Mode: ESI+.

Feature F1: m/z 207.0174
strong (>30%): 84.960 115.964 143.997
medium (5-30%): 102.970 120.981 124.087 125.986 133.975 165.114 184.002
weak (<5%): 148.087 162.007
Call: Likely inorganic or metal-containing ion. It comes off at 7.6 min.

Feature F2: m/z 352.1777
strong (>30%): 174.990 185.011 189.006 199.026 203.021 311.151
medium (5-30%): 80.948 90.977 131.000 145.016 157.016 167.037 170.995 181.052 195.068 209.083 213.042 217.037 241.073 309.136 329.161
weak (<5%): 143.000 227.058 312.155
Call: Likely metal adduct ion. It comes off at 7.7 min.

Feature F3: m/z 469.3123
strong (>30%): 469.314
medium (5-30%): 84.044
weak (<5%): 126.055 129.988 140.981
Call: Ion formula probably C24H46NaO7+. Another ion of the same compound would help confirm this. It comes off at 7.6 min.

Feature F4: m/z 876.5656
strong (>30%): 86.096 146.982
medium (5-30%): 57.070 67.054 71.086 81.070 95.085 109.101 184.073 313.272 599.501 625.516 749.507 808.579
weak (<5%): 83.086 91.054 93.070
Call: By mass alone: 109.101 C8H13+, 95.085 C7H11+, 86.096 C5H12N+, 81.070 C6H9+, 71.086 C5H11+, 67.054 C5H7+, 57.070 C4H9+. No formula scored well. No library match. It comes off at 7.5 min.

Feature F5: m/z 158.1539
strong (>30%): 102.091 [C5H12NO+ (C4H8 lost)] 158.154 [C9H20NO+ precursor]
medium (5-30%): 57.070 [C4H9+] 90.977
weak (<5%): 55.935 64.978 76.933 112.112 [C7H14N+ (C2H6O lost)] 117.960 128.951 135.970 146.961 153.956
Call: Ion C9H20NO+, likely [M+H]+ of C9H19NO; structure open. It comes off at 7.7 min.

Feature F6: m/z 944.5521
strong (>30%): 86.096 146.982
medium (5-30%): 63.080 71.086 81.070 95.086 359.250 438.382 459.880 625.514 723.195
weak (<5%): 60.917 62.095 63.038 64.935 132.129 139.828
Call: By mass alone: 95.086 C7H11+, 86.096 C5H12N+, 81.070 C6H9+, 71.086 C5H11+. Commonly read as 86.096 (leucine or isoleucine immonium), though other structures fit. No formula scored well. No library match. It comes off at 7.6 min.

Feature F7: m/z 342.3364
strong (>30%): 283.263 [C18H35O2+ (C3H9N lost)]
medium (5-30%): 163.076 284.266 342.337 [C21H44NO2+ precursor]
Call: Tentatively hexadecanoylcholine, CCCCCCCCCCCCCCCC(=O)OCC[N+](C)(C)C or a related isomer (C21H44NO2, [M]+). Class: Organonitrogen compounds. It comes off at 7.6 min.
Chance of each structure for C21H44NO2 [M]+: 0.66 hexadecanoylcholine, CCCCCCCCCCCCCCCC(=O)OCC[N+](C)(C)C; 0.34 not listed

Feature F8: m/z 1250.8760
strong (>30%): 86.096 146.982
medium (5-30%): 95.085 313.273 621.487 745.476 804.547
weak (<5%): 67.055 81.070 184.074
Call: By mass alone: 95.085 C7H11+, 86.096 C5H12N+. No formula scored well. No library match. It comes off at 7.6 min.

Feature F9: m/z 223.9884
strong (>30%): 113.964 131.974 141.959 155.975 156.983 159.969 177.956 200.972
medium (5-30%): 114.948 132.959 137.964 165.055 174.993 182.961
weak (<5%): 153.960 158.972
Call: Likely inorganic or metal-containing ion. It comes off at 7.6 min.

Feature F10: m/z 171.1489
strong (>30%): 72.045 [C3H6NO+ (C6H13N lost)] 88.953 89.071 [C3H9N2O+ (C6H10 lost)] 171.149 [C9H19N2O+ precursor]
medium (5-30%): 83.086 [C6H11+ (C3H8N2O lost)] 106.963 124.974 125.961 130.061 130.966 148.977
weak (<5%): 55.055 [C4H7+] 147.990
Call: Ion C9H19N2O+, likely [M+H]+ of C9H18N2O; structure open. It comes off at 7.5 min.
Chance of each structure for C9H18N2O [M+H]+: 0.32 3-Cyclohexyl-1,1-dimethylurea, CN(C)C(=O)NC1CCCCC1; 0.04 1-Cyclohexyl-3-ethylurea, CCNC(=O)NC1CCCCC1; 0.64 not listed

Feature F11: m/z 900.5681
strong (>30%): 86.096 [C5H12N+] 146.982 [C2H5NaO4P+] 184.074
medium (5-30%): 649.509 832.573 840.821 871.669
weak (<5%): 185.077
Call: Ion formula probably C49H84NNaO10P+. Another ion of the same compound would help confirm this. It comes off at 7.5 min.

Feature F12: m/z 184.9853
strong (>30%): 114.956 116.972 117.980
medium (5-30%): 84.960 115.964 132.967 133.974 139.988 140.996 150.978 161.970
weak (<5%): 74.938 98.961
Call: Likely inorganic or metal-containing ion. It comes off at 7.7 min.

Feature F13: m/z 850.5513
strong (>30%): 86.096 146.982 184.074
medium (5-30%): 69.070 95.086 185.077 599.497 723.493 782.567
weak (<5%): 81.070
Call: By mass alone: 95.086 C7H11+, 86.096 C5H12N+, 69.070 C5H9+. No formula scored well. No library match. It comes off at 7.6 min.

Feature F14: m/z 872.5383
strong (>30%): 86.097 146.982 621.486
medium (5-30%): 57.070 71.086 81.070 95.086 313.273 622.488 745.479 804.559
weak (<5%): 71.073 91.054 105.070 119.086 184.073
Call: By mass alone: 95.086 C7H11+, 86.097 C5H12N+, 81.070 C6H9+, 71.086 C5H11+, 57.070 C4H9+. No formula scored well. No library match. It comes off at 7.6 min.

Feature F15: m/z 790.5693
strong (>30%): 184.073
medium (5-30%): 57.070 [C4H9+] 71.086 [C5H11+] 86.096 [C5H12N+] 125.000 146.982 [C2H5NaO4P+] 185.077 186.078
Call: Ion formula probably C44H82NNaO7P+. Class: Glycerophospholipids. It comes off at 7.6 min.
